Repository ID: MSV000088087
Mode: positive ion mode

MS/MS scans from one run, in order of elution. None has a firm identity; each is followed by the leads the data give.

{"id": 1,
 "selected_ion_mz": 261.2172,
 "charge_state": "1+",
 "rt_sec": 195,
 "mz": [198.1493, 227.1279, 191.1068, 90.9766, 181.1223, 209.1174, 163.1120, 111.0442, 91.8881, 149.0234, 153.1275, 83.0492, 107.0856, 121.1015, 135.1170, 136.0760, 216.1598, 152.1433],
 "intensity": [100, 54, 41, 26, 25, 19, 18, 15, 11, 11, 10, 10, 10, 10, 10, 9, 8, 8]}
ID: Small ions: 153.1275 C10H17O+, 83.0492 C5H7O+.

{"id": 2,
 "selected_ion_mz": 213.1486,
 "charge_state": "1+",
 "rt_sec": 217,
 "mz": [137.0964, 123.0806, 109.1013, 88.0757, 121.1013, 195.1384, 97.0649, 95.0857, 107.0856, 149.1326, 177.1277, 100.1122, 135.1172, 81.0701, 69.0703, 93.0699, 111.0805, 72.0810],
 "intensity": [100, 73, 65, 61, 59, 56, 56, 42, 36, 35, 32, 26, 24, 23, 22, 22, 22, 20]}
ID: Neutral losses: H2O to 195.1384, 2 H2O to 177.1277, CH2O2 + H2O to 149.1326. Small ions: 149.1326 C11H17+, 137.0964 C9H13O+, 135.1172 C10H15+, 123.0806 C8H11O+, 121.1013 C9H13+, 111.0805 C7H11O+, 109.1013 C8H13+, 107.0856 C8H11+, 97.0649 C6H9O+, 95.0857 C7H11+, 93.0699 C7H9+, 81.0701 C6H9+, 69.0703 C5H9+.

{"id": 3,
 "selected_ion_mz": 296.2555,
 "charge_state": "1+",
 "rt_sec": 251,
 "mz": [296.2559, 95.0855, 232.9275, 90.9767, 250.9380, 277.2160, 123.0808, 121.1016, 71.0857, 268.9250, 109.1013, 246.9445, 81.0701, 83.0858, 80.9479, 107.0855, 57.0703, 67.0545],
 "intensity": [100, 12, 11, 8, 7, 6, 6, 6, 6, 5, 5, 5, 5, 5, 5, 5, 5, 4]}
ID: Best ion formula, uncertain: C16H35NNaO2+. This ion alone may not settle the call.

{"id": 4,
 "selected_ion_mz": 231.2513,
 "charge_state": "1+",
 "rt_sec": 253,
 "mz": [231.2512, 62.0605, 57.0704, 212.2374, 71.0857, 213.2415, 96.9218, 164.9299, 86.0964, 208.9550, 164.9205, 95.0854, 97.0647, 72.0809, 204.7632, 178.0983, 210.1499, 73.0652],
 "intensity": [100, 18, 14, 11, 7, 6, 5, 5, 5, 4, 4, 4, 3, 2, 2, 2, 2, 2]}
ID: Best ion formula, uncertain: C14H32NO+. The selected precursor is its M+1 isotope peak. Confidence 0.71.

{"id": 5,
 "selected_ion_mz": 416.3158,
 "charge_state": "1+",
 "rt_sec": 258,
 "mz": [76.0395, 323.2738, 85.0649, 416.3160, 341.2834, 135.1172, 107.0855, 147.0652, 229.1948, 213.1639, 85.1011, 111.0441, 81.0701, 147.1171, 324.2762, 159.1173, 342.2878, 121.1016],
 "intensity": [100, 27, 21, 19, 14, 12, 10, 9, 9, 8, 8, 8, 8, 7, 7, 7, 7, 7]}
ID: [M+H-H2O]+ of C26H43NO4; probably Glycolithocholic acid, CC(CCC(=O)NCC(=O)O)C1CCC2C3CCC4CC(O)CCC4(C)C3CCC12C or a near isomer. Class: Steroids and steroid derivatives. Confidence 0.86.
Peak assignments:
- 76.0395: C2H6NO2+
- 81.0701: C6H9+
- 85.0649: C5H9O+
- 85.1011: C6H13+
- 107.0855: C8H11+
- 111.0441: C6H7O2+
- 121.1016: C9H13+
- 135.1172: C10H15+
- 147.1171: C11H15+
- 159.1173: C12H15+
- 213.1639: C16H21+
- 229.1948: C17H25+
- 323.2738: C24H35+ (C2H7NO3 lost)
- 341.2834: C24H37O+ (C2H5NO2 lost)
- 416.3160: C26H42NO3+ (precursor)
Structure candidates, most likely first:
- 0.48 Glycolithocholic acid, CC(CCC(=O)NCC(=O)O)C1CCC2C3CCC4CC(O)CCC4(C)C3CCC12C as [M+H-H2O]+
- 0.03 CC(CCC(=O)NCC(=O)O)C1CCC2C3CCC4CC=CCC4(C)C3CCC12C as [M+H]+ (in silico)
- 0.49 not listed

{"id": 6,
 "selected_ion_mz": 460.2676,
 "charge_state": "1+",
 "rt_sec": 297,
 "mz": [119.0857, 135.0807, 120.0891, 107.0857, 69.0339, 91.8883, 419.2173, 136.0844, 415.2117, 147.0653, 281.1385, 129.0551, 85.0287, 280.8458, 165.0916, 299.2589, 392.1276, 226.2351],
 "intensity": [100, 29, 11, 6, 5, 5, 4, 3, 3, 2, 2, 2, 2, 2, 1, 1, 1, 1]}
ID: Small ions: 135.0807 C9H11O+, 119.0857 C9H11+, 107.0857 C8H11+, 69.0339 C4H5O+.

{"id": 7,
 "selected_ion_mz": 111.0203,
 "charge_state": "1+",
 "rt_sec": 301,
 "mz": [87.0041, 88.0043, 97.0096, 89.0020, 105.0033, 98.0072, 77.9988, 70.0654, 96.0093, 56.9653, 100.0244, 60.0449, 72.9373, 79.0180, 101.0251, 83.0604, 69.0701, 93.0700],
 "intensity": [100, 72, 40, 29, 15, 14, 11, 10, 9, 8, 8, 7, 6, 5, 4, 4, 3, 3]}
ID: Not annotated.

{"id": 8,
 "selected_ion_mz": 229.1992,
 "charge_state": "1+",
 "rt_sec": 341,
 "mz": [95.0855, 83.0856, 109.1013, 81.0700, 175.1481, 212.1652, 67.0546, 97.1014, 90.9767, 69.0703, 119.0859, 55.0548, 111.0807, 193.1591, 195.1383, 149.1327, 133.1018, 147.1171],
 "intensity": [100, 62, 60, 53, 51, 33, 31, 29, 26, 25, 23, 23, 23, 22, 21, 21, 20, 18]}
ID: The ion is C13H26NO2+. The selected precursor is its M+1 isotope peak. Confidence 0.98.

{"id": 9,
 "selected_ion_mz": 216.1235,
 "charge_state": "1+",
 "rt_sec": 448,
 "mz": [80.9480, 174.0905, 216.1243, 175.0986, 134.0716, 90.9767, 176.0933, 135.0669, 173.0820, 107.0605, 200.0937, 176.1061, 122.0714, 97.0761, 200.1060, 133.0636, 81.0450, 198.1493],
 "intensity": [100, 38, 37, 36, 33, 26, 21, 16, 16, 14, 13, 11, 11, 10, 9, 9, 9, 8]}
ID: Small ions: 173.0820 C9H9N4+, 135.0669 C6H7N4+, 134.0716 C7H8N3+, 122.0714 C6H8N3+, 107.0605 C6H7N2+, 97.0761 C5H9N2+, 81.0450 C4H5N2+.

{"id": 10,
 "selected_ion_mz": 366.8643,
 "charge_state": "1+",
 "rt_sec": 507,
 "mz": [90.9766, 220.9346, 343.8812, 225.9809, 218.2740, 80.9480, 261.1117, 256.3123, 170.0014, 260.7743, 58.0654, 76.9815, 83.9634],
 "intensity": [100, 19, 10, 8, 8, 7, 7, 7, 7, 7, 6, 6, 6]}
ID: Likely inorganic or metal-containing ion. Confidence 0.80.
